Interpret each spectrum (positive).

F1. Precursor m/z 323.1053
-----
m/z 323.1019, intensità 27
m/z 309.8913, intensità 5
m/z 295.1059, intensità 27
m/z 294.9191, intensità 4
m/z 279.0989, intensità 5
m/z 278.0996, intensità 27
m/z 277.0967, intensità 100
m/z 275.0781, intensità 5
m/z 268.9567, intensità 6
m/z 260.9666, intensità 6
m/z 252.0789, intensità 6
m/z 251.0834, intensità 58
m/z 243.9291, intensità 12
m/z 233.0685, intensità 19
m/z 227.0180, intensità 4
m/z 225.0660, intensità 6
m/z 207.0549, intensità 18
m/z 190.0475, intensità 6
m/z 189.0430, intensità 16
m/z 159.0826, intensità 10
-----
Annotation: Ion formula probably C18H15N2O4+. This scan alone may not settle the call. Estimated probability 0.60. tR 1.7 min.
Annotated peaks: 207.0549: C13H7N2O+; 225.0660: C13H9N2O2+; 251.0834: C15H11N2O2+; 277.0967: C17H13N2O2+; 295.1059: C17H15N2O3+; 323.1019: C18H15N2O4+ precursor
Possible structures for C18H14N2O4 [M+H]+ (probability): 0.10 CC(C(=O)O)N1C(=O)c2ccccc2N2C(=O)c3ccccc3C21 (in silico); 0.90 something else

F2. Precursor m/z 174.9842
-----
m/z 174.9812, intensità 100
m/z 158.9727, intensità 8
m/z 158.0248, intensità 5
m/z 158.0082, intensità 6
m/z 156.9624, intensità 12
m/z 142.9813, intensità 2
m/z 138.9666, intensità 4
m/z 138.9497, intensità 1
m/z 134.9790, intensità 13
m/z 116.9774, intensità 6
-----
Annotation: Reads as inorganic or metal-containing ion. This scan alone may not settle the call. Estimated probability 0.75. tR 1.7 min.

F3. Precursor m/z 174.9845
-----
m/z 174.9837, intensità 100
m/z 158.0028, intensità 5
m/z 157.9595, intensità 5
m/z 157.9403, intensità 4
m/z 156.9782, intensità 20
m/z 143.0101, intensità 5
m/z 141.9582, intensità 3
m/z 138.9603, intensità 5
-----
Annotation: Reads as inorganic or metal-containing ion. Estimated probability 0.80. tR 1.7 min.

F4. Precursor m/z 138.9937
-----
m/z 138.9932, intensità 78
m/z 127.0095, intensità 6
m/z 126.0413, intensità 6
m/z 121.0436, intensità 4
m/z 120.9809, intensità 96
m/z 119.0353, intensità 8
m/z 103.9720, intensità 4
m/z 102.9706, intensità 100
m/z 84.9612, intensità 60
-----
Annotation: Likely calcium adduct ion: CaCH7O5+. Estimated probability 0.79. tR 1.7 min.

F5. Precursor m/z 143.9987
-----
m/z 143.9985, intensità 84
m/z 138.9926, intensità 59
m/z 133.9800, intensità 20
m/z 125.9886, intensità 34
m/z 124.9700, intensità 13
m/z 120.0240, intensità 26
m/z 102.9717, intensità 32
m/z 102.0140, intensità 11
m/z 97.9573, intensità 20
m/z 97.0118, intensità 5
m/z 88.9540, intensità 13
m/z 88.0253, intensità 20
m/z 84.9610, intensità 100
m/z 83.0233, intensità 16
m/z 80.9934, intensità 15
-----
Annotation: Reads as inorganic or metal-containing ion. Estimated probability 0.80. tR 1.8 min.

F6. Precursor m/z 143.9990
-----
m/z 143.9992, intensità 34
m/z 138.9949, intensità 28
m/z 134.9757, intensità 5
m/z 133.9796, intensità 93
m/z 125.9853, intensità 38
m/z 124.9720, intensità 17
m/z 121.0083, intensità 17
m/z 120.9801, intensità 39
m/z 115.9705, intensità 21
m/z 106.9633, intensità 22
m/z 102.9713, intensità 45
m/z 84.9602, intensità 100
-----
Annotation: Reads as inorganic or metal-containing ion. Estimated probability 0.80. tR 1.8 min.

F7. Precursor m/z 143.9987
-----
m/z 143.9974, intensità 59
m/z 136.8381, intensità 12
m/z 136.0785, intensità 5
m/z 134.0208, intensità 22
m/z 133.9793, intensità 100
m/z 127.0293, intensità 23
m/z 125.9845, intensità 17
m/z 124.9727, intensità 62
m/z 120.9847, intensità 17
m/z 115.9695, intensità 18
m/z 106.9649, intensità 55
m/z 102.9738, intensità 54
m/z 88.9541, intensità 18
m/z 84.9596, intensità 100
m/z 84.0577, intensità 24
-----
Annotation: Reads as inorganic or metal-containing ion. Estimated probability 0.80. tR 1.8 min.

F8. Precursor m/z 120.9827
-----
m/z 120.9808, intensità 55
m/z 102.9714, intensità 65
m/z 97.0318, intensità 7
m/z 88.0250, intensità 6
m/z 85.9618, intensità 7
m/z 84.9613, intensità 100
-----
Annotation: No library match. No formula scored well. Losses from the precursor: H2O to 102.9714, 2 H2O to 84.9613. tR 1.8 min.

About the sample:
Source: Homo sapiens
Instrument: maXis
Extract: ethanol-water 1:1
Material: facial skin swab
Clinical group: healthy
Method: C18 reverse phase, ESI positive, maXis
Dataset: Shiseido skin samples
